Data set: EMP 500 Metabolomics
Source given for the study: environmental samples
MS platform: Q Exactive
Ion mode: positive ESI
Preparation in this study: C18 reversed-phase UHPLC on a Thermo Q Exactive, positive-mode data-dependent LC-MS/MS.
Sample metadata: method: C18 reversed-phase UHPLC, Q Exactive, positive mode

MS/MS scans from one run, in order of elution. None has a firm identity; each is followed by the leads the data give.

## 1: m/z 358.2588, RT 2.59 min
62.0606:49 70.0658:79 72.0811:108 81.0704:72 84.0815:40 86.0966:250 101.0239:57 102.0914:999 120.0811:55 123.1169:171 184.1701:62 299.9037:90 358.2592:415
Tentative composition C19H36NO5+. Estimated probability 0.61.
Peaks:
- 62.0606 = C2H8NO+
- 70.0658 = C4H8N+
- 72.0811 = C4H10N+
- 81.0704 = C6H9+
- 84.0815 = C5H10N+
- 86.0966 = C5H12N+
- 101.0239 = C4H5O3+
- 102.0914 = C5H12NO+
- 120.0811 = C8H10N+
- 123.1169 = C9H15+
- 184.1701 = C11H22NO+
- 358.2592 = C19H36NO5+ (precursor)
Chance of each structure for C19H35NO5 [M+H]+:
- CCCCOC(=O)CCC(=O)OC1CC(C)(C)N(CCO)C(C)(C)C1 (in silico) (0.12)
- other (0.88)

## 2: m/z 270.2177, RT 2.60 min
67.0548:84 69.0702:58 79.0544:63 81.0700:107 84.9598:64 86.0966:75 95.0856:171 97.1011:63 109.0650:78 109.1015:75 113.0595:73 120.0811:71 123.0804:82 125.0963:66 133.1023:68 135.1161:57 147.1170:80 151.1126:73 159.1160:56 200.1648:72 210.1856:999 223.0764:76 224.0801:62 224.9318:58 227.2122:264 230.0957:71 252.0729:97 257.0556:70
C14H28N3O2+; most likely C14H27N3O2 as [M+H]+. No structure assigned. A better scan would help confirm this. Estimated probability 0.84.
Peaks:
- 67.0548 = C5H7+
- 69.0702 = C5H9+
- 79.0544 = C6H7+
- 81.0700 = C6H9+
- 86.0966 = C5H12N+
- 95.0856 = C7H11+
- 97.1011 = C7H13+
- 109.0650 = C7H9O+
- 109.1015 = C8H13+
- 113.0595 = C6H9O2+
- 120.0811 = C8H10N+
- 123.0804 = C8H11O+
- 125.0963 = C8H13O+
- 133.1023 = C10H13+
- 135.1161 = C10H15+
- 147.1170 = C11H15+
- 151.1126 = C10H15O+
- 159.1160 = C12H15+
- 200.1648 = C11H22NO2+ loss of C3H6N2
- 210.1856 = C13H24NO+ loss of CH4N2O
- 227.2122 = C13H27N2O+ loss of HNCO

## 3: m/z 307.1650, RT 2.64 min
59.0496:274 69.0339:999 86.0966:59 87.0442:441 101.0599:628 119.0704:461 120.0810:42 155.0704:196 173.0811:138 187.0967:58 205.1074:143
Tentative formulas, best first: C16H23N2O4+ (score 0.65, explains 85%). The first would be C16H22N2O4 as [M+H]+. Assuming C16H23N2O4+: fragment formulas: 187.0967 C9H15O4+, 173.0811 C8H13O4+, 155.0704 C8H11O3+, 120.0810 C8H10N+, 119.0704 C5H11O3+, 101.0599 C5H9O2+, 87.0442 C4H7O2+, 86.0966 C5H12N+, 69.0339 C4H5O+, 59.0496 C3H7O+. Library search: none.

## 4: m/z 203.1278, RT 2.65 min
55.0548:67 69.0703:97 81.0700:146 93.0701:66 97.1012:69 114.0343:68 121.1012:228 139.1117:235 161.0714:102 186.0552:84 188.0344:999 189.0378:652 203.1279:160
The ion is C10H19O4+. Some main peaks are unassigned, so the spectrum may be mixed.

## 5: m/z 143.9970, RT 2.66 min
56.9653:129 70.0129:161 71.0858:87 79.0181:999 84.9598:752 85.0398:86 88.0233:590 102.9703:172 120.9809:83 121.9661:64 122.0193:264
Fragments with one fitting formula: 79.0181 C5H3O+. No formula scored well. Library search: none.

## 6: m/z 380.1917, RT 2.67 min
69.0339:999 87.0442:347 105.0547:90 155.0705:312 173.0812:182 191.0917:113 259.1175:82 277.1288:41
[M+NH4]+ of C16H26O9, probably CC(O)CC(=O)OC(C)CC(=O)OC(C)CC(=O)OC(C)CC(=O)O. Estimated probability 0.78.
Peaks:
- 69.0339 = C4H5O+
- 87.0442 = C4H7O2+
- 105.0547 = C4H9O3+
- 155.0705 = C8H11O3+
- 173.0812 = C8H13O4+
- 191.0917 = C8H15O5+
- 259.1175 = C12H19O6+
- 277.1288 = C12H21O7+
Chance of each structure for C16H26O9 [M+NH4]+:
- CC(O)CC(=O)OC(C)CC(=O)OC(C)CC(=O)OC(C)CC(=O)O (0.78)
- other (0.22)

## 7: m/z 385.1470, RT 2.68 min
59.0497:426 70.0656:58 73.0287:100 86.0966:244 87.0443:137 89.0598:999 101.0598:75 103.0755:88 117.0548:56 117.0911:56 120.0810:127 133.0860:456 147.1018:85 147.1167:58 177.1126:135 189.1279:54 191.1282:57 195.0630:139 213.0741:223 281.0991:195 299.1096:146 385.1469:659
The ion is C26H17N4+. May be an in-source fragment. Some main peaks are unassigned, so the spectrum may be mixed.

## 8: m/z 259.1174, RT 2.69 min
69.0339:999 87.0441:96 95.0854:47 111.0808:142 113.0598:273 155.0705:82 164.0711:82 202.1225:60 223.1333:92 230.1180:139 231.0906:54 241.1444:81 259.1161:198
C12H19O6+; most likely C12H18O6 as [M+H]+. No structure assigned. A better scan would help confirm this. Estimated probability 0.75.
Peaks:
- 69.0339 = C4H5O+
- 87.0441 = C4H7O2+
- 95.0854 = C7H11+
- 111.0808 = C7H11O+
- 113.0598 = C6H9O2+
- 155.0705 = C8H11O3+
- 259.1161 = C12H19O6+ (precursor)
Chance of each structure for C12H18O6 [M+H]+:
- C=C(C)C(=O)OCCOOCCOC(=O)C(=C)C (0.24)
- 2-[2-(2-methylprop-2-enoyloxy)ethoxy]ethyl 3-oxobutanoate, C=C(C)C(=O)OCCOCCOC(=O)CC(C)=O (0.09)
- other (0.67)
